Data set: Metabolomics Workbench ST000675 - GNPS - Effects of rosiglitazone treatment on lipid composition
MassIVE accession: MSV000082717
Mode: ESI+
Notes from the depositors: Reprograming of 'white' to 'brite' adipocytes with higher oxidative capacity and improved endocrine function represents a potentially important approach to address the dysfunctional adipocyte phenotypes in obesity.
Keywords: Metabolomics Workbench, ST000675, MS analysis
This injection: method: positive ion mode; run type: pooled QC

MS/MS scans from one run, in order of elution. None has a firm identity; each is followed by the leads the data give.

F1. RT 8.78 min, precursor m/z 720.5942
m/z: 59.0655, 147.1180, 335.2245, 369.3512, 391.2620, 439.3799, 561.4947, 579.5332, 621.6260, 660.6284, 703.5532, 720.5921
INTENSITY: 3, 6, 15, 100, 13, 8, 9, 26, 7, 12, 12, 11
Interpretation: Tentatively CCCCCC(O)C=CC1C(=O)C=CC1CC=CCCCC(=O)OC1CCC2(C)C(=CCC3C2CCC2(C)C(C(C)CCCC(C)C)CCC32)C1 (C47H74O4, [M+NH4]+). This scan alone may not settle the call. Confidence 0.62.
Peaks: 720.5921 C47H78NO4+ (precursor); 579.5332 C37H71O4+; 439.3799 C27H51O4+; 391.2620 C27H35O2+; 369.3512 C27H45+; 335.2245 C20H31O4+; 147.1180 C11H15+
Possible structures for C47H74O4 [M+NH4]+ (probability): CCCCCC(O)C=CC1C(=O)C=CC1CC=CCCCC(=O)OC1CCC2(C)C(=CCC3C2CCC2(C)C(C(C)CCCC(C)C)CCC32)C1 (0.62); not listed (0.38)

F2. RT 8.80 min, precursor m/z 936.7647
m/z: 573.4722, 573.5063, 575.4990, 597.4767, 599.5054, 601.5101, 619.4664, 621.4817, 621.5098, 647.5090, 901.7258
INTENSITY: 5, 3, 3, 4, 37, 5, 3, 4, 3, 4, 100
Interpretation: Ion formula probably C59H102NO7+.
Peaks: 901.7258 C59H97O6+ loss of H2O + NH3; 647.5090 C43H67O4+; 599.5054 C39H67O4+

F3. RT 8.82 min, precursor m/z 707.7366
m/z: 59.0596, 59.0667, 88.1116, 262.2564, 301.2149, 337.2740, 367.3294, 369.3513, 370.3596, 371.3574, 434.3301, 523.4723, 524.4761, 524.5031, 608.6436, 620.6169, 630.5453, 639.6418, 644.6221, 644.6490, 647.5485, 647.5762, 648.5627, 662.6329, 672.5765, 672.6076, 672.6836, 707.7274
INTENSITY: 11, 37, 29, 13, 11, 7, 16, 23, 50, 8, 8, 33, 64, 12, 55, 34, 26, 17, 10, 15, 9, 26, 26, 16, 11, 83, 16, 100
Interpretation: By mass alone: 88.1116 C5H14N+, 59.0596 C2H7N2+. No confident formula. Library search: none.

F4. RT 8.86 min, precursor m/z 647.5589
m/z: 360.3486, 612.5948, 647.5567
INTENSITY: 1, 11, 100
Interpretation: Ion formula probably C39H76NaO5+.

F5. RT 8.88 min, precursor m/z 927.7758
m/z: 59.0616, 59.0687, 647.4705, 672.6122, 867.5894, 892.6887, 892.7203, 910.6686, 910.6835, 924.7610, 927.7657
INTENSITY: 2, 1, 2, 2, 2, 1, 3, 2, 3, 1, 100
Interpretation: Ion formula probably C57H103N2O7+. This ion alone may not settle the call.

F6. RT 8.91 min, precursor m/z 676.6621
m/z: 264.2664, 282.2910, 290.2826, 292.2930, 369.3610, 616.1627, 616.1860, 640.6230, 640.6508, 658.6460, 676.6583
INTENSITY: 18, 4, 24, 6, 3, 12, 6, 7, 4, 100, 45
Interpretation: Ion formula C44H86NO3+; adduct and structure open. This scan alone may not settle the call.

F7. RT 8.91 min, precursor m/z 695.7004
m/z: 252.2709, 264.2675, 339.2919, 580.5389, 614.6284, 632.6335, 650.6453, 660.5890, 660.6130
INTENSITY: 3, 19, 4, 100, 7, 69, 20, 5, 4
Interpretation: Ion formula probably C44H91N2O3+. Confidence 0.69.
Peaks: 650.6453 C42H84NO3+ loss of C2H7N; 632.6335 C42H82NO2+ loss of C2H9NO; 614.6284 C42H80NO+ loss of C2H11NO2; 264.2675 C18H34N+

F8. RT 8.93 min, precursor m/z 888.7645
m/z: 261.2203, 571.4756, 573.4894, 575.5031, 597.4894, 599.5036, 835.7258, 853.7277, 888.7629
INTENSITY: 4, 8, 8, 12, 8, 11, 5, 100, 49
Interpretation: Ion C55H102NO7+, likely [M+NH4]+ of C55H98O7; structure open. Likely class: Glycerolipids. Confidence 0.99.
Peaks: 888.7629 C55H102NO7+ (precursor); 853.7277 C55H97O6+ loss of H2O + NH3; 599.5036 C39H67O4+; 575.5031 C37H67O4+; 573.4894 C37H65O4+; 571.4756 C37H63O4+; 261.2203 C18H29O+

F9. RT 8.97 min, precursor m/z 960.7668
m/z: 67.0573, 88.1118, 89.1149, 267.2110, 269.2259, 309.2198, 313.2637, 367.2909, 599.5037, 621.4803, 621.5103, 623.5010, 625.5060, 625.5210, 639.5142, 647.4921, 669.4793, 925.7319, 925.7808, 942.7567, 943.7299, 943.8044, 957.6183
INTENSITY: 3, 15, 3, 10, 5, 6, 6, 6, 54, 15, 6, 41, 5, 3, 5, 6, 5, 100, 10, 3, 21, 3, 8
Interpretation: Precursor loses H2O + NH3 to 925.7319. By mass alone: 88.1118 C5H14N+. No confident formula. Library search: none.

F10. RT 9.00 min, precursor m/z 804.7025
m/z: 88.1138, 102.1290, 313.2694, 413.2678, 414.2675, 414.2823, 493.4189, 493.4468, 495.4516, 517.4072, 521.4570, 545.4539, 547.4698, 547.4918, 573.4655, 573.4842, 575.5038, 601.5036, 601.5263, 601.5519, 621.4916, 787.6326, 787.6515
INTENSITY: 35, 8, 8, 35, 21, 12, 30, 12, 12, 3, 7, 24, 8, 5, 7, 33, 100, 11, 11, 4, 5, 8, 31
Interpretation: Ion formula probably C50H94NO6+. This scan alone may not settle the call.

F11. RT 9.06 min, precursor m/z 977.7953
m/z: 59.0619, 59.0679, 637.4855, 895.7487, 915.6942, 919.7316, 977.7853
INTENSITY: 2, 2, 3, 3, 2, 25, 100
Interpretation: Ion formula probably C61H105N2O7+. This ion alone may not settle the call. Confidence 0.57.
Peaks: 977.7853 C61H105N2O7+ (precursor); 919.7316 C58H97NO7+•; 895.7487 C56H99N2O6+ loss of C5H6O; 637.4855 C41H65O5+

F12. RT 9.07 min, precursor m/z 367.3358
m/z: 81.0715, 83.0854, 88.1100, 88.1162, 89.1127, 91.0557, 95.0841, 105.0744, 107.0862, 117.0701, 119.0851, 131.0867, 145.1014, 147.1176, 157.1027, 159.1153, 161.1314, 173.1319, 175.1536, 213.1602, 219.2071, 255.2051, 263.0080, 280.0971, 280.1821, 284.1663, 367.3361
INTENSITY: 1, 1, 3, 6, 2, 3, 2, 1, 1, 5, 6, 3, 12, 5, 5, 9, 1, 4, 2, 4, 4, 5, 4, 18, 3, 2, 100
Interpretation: Ion formula probably C27H43+.

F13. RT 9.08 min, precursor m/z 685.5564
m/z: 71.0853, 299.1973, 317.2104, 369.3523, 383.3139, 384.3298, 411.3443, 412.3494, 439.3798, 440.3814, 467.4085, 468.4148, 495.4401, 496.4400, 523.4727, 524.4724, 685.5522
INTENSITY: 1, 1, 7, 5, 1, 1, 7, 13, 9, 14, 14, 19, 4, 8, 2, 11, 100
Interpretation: Ion formula probably C45H74NaO3+. This ion alone may not settle the call.

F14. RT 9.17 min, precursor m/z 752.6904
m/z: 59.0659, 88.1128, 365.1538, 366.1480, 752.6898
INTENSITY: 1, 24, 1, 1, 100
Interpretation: By mass alone: 88.1128 C5H14N+. Formula candidates: C50H90NO3+ 0.69. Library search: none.

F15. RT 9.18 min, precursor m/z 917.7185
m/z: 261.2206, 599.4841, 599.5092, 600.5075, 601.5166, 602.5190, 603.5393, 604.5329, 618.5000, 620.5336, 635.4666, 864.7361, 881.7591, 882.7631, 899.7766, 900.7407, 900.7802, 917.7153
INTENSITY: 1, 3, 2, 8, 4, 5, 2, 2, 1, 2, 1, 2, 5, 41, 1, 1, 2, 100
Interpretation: Ion formula C57H98NaO7+; adduct and structure open. This ion alone may not settle the call.

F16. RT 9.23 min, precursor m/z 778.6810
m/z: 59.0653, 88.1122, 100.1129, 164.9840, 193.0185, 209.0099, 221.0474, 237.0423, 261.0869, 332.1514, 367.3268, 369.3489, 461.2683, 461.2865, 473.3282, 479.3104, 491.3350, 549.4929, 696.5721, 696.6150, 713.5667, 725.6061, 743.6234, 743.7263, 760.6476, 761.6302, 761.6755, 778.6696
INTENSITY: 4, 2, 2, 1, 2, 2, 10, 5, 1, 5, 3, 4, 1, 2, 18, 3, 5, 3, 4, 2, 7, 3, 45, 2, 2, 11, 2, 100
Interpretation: By mass alone: 100.1129 C6H14N+, 88.1122 C5H14N+. No confident formula. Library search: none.

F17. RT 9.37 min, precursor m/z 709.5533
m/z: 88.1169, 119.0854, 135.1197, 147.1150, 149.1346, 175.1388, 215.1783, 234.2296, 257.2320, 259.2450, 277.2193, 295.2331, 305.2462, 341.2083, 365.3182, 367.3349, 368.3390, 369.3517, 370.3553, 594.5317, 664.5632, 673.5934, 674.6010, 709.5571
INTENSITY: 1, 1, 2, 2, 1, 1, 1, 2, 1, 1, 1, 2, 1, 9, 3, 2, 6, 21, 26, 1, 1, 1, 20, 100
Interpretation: Ion formula C47H74NaO3+; adduct and structure open. This ion alone may not settle the call.

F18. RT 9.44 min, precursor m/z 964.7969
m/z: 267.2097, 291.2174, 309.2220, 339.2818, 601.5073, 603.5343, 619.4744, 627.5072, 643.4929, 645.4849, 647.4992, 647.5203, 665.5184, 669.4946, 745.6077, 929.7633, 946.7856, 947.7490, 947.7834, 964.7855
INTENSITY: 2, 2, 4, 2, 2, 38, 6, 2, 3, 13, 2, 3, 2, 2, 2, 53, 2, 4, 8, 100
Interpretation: Ion formula probably C61H106NO7+.
Peaks: 929.7633 C61H101O6+ loss of H2O + NH3; 643.4929 C40H67O6+; 619.4744 C41H63O4+; 603.5343 C39H71O4+; 309.2220 C22H29O+

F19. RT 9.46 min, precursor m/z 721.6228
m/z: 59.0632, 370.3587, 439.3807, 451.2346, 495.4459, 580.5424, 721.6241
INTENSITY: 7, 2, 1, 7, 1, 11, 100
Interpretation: Ion formula probably C47H81N2O3+. This ion alone may not settle the call.
